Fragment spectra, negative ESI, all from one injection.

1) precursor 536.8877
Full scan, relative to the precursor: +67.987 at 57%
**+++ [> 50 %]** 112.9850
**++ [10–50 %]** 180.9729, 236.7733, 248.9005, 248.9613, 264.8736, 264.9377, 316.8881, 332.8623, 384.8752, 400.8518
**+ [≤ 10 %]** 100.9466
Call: Likely inorganic or metal-containing ion. tR 21.7 min. Energy setting: 25.

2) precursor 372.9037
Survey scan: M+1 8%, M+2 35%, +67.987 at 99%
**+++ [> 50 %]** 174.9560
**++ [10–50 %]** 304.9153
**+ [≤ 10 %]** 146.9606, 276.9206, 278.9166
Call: Likely inorganic or metal-containing ion. tR 21.7 min. Energy setting: 25.

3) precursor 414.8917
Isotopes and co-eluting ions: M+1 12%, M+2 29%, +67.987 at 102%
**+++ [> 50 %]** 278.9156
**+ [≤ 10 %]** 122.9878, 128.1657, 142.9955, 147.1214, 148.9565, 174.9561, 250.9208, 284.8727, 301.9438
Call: Likely inorganic or metal-containing ion. tR 21.7 min. Energy setting: 25.

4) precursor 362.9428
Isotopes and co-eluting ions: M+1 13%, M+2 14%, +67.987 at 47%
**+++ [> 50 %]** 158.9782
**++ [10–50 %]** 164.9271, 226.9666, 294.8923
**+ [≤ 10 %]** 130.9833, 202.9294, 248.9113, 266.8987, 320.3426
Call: Likely inorganic or metal-containing ion. tR 21.8 min. Energy setting: 25.

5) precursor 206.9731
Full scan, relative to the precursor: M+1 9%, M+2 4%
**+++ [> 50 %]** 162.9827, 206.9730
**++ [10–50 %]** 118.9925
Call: Likely inorganic or metal-containing ion. tR 21.7 min. Energy setting: 25.

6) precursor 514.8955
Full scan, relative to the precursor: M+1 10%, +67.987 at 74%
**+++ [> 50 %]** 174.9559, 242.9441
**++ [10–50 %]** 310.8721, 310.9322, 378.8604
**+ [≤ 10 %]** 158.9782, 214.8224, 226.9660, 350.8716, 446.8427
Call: Likely inorganic or metal-containing ion. tR 21.7 min. Energy setting: 25.

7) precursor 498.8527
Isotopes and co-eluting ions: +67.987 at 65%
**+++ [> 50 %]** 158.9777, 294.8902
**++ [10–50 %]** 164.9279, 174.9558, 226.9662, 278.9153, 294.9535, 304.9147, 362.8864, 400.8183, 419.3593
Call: Likely inorganic or metal-containing ion. tR 21.8 min. Energy setting: 25.

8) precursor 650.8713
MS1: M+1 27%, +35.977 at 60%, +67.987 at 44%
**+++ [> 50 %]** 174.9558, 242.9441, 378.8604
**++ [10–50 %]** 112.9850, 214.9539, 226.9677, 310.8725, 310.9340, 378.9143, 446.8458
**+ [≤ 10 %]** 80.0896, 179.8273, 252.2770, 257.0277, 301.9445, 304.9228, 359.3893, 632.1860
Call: Likely inorganic or metal-containing ion. tR 21.7 min. Energy setting: 25.

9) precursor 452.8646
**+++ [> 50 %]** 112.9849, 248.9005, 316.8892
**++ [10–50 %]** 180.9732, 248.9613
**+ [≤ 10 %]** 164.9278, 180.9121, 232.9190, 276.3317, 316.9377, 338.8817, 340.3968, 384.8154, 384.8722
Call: Likely inorganic or metal-containing ion. The spectrum may be mixed. tR 21.8 min. Energy setting: 25.

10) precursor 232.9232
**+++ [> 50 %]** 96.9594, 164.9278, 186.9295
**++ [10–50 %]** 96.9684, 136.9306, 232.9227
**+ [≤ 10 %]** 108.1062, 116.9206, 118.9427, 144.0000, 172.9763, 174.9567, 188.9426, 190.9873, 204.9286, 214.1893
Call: Likely inorganic or metal-containing ion. The spectrum may be mixed. tR 21.8 min. Energy setting: 25.

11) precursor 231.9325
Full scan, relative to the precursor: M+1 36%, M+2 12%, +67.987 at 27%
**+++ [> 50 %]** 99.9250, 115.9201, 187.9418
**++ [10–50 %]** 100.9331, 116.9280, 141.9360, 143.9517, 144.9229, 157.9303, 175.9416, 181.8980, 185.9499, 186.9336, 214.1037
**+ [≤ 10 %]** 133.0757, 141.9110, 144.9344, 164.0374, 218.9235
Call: Likely inorganic or metal-containing ion. tR 21.7 min. Energy setting: 25.

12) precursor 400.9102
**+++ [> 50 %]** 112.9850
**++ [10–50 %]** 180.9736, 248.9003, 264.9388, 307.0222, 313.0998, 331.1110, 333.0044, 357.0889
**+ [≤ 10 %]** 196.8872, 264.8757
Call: Likely inorganic or metal-containing ion. The spectrum may be mixed. tR 21.7 min. Energy setting: 25.

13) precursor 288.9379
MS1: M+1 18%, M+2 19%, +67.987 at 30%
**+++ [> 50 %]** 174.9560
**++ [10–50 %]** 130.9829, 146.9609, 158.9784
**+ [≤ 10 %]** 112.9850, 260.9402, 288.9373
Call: Likely inorganic or metal-containing ion. tR 21.7 min. Energy setting: 25.

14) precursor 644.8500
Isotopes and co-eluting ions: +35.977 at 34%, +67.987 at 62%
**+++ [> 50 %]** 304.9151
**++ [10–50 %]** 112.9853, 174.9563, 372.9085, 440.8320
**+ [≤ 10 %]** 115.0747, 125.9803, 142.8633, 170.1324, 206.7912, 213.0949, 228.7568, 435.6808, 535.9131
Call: Likely inorganic or metal-containing ion. tR 21.8 min. Energy setting: 25.

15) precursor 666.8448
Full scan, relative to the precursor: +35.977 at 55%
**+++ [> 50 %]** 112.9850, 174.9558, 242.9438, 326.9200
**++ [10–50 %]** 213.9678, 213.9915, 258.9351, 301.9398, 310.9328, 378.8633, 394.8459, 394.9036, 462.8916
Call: Likely inorganic or metal-containing ion. tR 21.7 min. Energy setting: 25.

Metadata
Organism: Homo sapiens
Instrument: ABI Sciex 6600 TripleTOF
Sample: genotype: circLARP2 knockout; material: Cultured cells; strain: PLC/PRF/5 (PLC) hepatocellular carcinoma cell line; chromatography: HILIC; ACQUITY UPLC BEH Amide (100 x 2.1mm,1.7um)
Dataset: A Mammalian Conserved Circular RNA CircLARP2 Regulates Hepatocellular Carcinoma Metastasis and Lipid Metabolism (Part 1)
